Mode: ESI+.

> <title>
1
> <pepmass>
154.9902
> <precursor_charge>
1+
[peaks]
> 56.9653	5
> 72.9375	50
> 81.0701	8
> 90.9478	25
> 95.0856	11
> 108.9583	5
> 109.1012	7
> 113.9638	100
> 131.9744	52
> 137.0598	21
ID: Likely inorganic or metal-containing ion. It comes off at 1.8 min.

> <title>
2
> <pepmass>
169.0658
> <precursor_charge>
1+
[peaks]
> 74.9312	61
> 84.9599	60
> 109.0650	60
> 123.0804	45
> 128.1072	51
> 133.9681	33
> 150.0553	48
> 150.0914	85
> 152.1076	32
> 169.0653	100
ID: Best ion formula, uncertain: C7H14NaOS+. This ion alone may not settle the call. Some main peaks are unassigned, so the spectrum may be mixed. It comes off at 1.8 min.

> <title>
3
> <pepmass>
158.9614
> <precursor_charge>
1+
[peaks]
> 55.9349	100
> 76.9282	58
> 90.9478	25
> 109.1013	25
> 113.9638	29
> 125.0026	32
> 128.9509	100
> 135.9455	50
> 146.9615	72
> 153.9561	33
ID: Likely inorganic or metal-containing ion. It comes off at 1.8 min.

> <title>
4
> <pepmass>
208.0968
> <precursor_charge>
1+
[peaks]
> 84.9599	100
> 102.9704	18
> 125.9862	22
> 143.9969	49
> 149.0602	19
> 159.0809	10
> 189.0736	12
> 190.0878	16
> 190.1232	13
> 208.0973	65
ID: Ion formula C11H14NO3+; adduct and structure open. This scan alone may not settle the call. Some main peaks are unassigned, so the spectrum may be mixed. It comes off at 1.8 min.

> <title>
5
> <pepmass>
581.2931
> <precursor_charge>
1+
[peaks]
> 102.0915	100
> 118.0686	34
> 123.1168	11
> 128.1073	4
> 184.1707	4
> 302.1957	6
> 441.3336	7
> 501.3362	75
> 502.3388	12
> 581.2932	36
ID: Tentative formulas, best first: C26H49N2O8S2+ (97% of fragment height). Losses from the precursor: SO3 to 501.3362. By mass alone: 123.1168 C9H15+. It comes off at 1.8 min.

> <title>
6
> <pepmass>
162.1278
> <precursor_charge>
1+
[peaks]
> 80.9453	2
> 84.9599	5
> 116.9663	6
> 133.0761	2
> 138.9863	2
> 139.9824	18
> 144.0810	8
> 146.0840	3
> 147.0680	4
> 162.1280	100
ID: Ion formula C11H16N+; adduct and structure open. This scan alone may not settle the call. It comes off at 1.8 min.

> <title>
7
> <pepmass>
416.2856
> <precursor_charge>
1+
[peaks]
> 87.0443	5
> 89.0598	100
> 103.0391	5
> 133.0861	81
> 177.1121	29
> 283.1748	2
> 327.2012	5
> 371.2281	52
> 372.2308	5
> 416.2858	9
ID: Fragment formulas: 133.0861 C6H13O3+, 89.0598 C4H9O2+. Ion C18H42NO9+, likely [M+NH4]+ of C18H38O9; structure open. It comes off at 1.8 min.
Structure candidates for C18H38O9 [M+NH4]+, most likely first: 3,6,9,12,15,18,21,24-octaoxahexacosan-1-ol, CCOCCOCCOCCOCCOCCOCCOCCOCCO, p=0.41; none of these, p=0.59

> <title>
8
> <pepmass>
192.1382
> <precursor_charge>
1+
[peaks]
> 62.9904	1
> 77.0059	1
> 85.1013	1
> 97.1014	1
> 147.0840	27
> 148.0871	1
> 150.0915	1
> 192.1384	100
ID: Best ion formula, uncertain: C12H18NO+. It comes off at 1.8 min.

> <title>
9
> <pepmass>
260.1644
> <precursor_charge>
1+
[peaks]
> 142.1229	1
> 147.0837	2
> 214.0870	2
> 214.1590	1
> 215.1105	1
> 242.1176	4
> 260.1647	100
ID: Ion formula C16H22NO2+; adduct and structure open. This scan alone may not settle the call. It comes off at 1.9 min.

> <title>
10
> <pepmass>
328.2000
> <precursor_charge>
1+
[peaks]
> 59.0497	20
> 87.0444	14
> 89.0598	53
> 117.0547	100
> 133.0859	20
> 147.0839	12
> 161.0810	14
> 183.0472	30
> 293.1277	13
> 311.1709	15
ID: By mass alone: 117.0547 C5H9O3+, 89.0598 C4H9O2+, 87.0444 C4H7O2+, 59.0497 C3H7O+. It comes off at 1.9 min.

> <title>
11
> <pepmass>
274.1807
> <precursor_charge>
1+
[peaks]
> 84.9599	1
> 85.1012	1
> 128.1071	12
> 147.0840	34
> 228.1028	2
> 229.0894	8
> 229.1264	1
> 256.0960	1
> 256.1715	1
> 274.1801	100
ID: Best ion formula, uncertain: C17H24NO2+. This scan alone may not settle the call. It comes off at 1.9 min.

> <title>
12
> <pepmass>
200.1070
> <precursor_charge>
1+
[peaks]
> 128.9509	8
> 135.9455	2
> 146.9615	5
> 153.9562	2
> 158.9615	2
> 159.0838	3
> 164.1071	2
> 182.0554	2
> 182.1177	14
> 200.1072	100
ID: Best ion formula, uncertain: C13H14NO+. It comes off at 1.9 min.

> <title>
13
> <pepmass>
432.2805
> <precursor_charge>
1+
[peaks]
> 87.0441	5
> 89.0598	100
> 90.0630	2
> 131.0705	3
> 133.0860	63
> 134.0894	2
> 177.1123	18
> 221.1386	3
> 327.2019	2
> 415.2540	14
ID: Peaks explained: 177.1123 C8H17O4+, 133.0860 C6H13O3+, 89.0598 C4H9O2+. [M+NH4]+ of C18H38O10, probably Nonaethylene glycol, OCCOCCOCCOCCOCCOCCOCCOCCOCCO. It comes off at 1.9 min.
Structure candidates for C18H38O10 [M+NH4]+, most likely first: Nonaethylene glycol, OCCOCCOCCOCCOCCOCCOCCOCCOCCO, p=0.88; none of these, p=0.12

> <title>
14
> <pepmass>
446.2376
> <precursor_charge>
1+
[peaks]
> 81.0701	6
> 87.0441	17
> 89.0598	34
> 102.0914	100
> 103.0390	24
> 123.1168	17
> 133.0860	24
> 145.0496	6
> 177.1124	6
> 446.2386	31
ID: Tentative formulas, best first: C21H36NO9+ (94% of fragment height). By mass alone: 123.1168 C9H15+, 103.0390 C4H7O3+, 89.0598 C4H9O2+, 87.0441 C4H7O2+, 81.0701 C6H9+. It comes off at 1.9 min.

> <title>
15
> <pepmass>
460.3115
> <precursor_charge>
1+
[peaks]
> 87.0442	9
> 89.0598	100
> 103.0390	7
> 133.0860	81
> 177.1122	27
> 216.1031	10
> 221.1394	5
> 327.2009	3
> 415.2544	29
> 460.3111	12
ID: Fragments: 415.2544 C18H39O10+, 216.1031 C13H14NO2+, 177.1122 C8H17O4+, 133.0860 C6H13O3+, 89.0598 C4H9O2+, 87.0442 C4H7O2+. Tentatively PEG-10EO, CCOCCOCCOCCOCCOCCOCCOCCOCCOCCO (C20H42O10, [M+NH4]+). It comes off at 1.9 min.
Structure candidates for C20H42O10 [M+NH4]+, most likely first: PEG-10EO, CCOCCOCCOCCOCCOCCOCCOCCOCCOCCO, p=0.55; none of these, p=0.45

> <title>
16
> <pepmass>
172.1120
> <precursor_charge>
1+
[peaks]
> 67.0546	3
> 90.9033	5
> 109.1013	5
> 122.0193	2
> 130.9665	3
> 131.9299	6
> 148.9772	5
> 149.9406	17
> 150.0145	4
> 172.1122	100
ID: Best ion formula, uncertain: C12H14N+. This ion alone may not settle the call. It comes off at 1.9 min.

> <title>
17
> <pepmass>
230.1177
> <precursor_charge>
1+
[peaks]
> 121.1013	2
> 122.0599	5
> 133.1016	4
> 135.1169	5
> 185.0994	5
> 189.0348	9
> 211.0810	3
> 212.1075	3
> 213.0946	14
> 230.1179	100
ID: Fragments: 212.1075 C14H14NO+, 133.1016 C10H13+, 122.0599 C7H8NO+. Best ion formula, uncertain: C14H16NO2+. It comes off at 1.9 min.

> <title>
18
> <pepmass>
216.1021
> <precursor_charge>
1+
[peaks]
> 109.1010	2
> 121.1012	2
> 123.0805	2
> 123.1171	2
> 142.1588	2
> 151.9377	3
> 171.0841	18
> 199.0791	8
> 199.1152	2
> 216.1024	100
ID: Best ion formula, uncertain: C13H14NO2+. This scan alone may not settle the call. It comes off at 2.0 min.

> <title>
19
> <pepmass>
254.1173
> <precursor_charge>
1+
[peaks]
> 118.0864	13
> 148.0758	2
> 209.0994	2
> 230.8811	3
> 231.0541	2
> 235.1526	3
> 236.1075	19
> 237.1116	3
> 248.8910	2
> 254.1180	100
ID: Fragments: 236.1075 C16H14NO+, 148.0758 C9H10NO+. Ion formula C16H16NO2+; adduct and structure open. It comes off at 2.0 min.

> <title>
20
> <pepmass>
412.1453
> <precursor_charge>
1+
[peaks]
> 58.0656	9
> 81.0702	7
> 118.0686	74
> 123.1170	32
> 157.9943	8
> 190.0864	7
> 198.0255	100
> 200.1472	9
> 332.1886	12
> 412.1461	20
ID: Losses from the precursor: SO3 to 332.1886. By mass alone: 123.1170 C9H15+, 81.0702 C6H9+, 58.0656 C3H8N+. It comes off at 2.0 min.

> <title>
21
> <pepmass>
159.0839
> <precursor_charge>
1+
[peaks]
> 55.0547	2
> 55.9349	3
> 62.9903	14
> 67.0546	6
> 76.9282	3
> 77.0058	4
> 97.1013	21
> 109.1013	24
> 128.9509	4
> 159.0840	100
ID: Assigned ions: 109.1013 C8H13+, 97.1013 C7H13+, 67.0546 C5H7+, 62.9903 CH3OS+. Ion C8H15OS+, likely [M+H]+ of C8H14OS; structure open. It comes off at 2.0 min.
Structure candidates for C8H14OS [M+H]+, most likely first: 1-oxido-4-propan-2-ylidenethian-1-ium, CC(C)=C1CC[S+]([O-])CC1, p=0.05; O=S=CCC1CCCCC1 (in silico), p=0.05; none of these, p=0.90

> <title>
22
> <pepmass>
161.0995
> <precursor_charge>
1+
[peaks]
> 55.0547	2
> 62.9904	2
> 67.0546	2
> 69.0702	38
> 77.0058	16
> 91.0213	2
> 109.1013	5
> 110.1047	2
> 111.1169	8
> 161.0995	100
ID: Assigned ions: 111.1169 C8H15+, 77.0058 C2H5OS+, 69.0702 C5H9+. Ion C8H17OS+, likely [M+H]+ of C8H16OS; structure open. It comes off at 2.0 min.
Structure candidates for C8H16OS [M+H]+, most likely first: 1-sulfinyloctane, CCCCCCCC=S=O, p=0.22; 3-butyl-1-oxido-2,3,4,5-tetrahydrothiophen-1-ium, CCCCC1CC[S+]([O-])C1, p=0.04; 2,4,6-trimethylthiane 1-oxide, CC1CC(C)S(=O)C(C)C1, p=0.04; none of these, p=0.70

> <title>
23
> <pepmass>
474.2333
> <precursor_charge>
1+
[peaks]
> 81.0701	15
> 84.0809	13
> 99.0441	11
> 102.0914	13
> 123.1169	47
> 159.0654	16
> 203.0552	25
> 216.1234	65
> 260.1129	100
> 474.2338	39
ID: Fragment formulas: 260.1129 C11H18NO6+, 216.1234 C10H18NO4+, 123.1169 C9H15+. Best ion formula, uncertain: C22H36NO10+. It comes off at 2.0 min.

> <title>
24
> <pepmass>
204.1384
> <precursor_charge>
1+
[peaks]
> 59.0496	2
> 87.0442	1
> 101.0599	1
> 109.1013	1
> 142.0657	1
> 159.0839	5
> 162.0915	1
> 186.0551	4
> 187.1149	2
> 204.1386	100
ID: Fragment formulas: 162.0915 C10H12NO+, 142.0657 C10H8N+, 109.1013 C8H13+, 59.0496 C3H7O+. Best ion formula, uncertain: C13H18NO+. It comes off at 2.1 min.

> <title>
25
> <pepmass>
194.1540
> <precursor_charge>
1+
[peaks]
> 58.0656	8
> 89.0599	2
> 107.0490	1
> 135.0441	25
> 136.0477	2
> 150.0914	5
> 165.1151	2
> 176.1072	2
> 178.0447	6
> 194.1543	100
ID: Best ion formula, uncertain: C12H20NO+. This scan alone may not settle the call. It comes off at 2.1 min.

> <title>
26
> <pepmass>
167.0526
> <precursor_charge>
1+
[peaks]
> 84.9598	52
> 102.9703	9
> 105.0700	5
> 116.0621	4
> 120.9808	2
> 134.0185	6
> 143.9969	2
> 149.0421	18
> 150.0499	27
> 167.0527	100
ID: Ion formula C9H11OS+; adduct and structure open. This scan alone may not settle the call. It comes off at 2.1 min.

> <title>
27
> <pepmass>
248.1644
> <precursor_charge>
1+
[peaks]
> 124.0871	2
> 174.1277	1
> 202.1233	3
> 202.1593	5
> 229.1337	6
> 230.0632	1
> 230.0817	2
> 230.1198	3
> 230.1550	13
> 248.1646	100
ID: Ion C15H22NO2+, likely [M+H]+ of C15H21NO2; structure open. It comes off at 2.1 min.

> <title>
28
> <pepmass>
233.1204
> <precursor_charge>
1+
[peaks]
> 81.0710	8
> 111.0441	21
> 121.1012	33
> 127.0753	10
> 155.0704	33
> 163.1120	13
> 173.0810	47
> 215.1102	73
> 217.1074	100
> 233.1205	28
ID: Best ion formula, uncertain: C11H21O3S+. This spectrum alone may not be enough to confirm it. It comes off at 2.1 min.

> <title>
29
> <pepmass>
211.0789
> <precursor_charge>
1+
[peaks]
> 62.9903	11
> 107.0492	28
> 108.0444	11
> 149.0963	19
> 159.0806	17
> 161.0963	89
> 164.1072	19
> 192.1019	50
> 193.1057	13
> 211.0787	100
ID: Assigned ions: 161.0963 C11H13O+, 159.0806 C11H11O+, 149.0963 C10H13O+, 107.0492 C7H7O+, 62.9903 CH3OS+. Best ion formula, uncertain: C11H15O2S+. It comes off at 2.1 min.
Structure candidates for C11H14O2S [M+H]+, most likely first: Lopac-T-9567, C=CC(C)=CC1(C)SC(=O)C(C)=C1O, p=0.46; none of these, p=0.54

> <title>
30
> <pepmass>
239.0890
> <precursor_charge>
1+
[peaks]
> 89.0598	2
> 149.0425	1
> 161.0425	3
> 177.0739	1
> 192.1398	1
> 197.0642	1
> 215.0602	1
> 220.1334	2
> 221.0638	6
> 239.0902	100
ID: Best ion formula, uncertain: C10H16NaO5+. This ion alone may not settle the call. It comes off at 2.1 min.

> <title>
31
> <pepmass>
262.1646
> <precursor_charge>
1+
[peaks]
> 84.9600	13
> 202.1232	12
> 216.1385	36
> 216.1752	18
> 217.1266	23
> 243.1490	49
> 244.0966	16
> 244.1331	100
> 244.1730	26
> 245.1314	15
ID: Ion formula C12H24NO5+; adduct and structure open. This scan alone may not settle the call. It comes off at 2.1 min.

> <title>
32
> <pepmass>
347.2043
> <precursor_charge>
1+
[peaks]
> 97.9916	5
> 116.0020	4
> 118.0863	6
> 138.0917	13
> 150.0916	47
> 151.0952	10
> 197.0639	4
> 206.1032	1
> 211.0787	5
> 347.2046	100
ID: Best ion formula, uncertain: C15H32NaO7+. This ion alone may not settle the call. It comes off at 2.1 min.

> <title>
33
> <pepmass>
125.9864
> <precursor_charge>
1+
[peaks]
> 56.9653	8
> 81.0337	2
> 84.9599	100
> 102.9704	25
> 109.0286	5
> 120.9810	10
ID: Probably not a sample metabolite as such: calcium adduct ion, CaC3H4NO2+. It comes off at 2.1 min.

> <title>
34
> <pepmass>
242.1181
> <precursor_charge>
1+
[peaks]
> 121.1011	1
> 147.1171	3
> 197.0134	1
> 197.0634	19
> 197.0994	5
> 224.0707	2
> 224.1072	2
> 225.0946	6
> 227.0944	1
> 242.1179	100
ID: Losses from the precursor: H2O to 224.1072. By mass alone: 147.1171 C11H15+, 121.1011 C9H13+. It comes off at 2.1 min.

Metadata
Source given for the study: environmental samples
Instrument: Q Exactive
Preparation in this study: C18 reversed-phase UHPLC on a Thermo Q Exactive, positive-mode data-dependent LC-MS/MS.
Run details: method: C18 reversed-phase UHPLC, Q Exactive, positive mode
Data set: EMP 500 Metabolomics
Keywords: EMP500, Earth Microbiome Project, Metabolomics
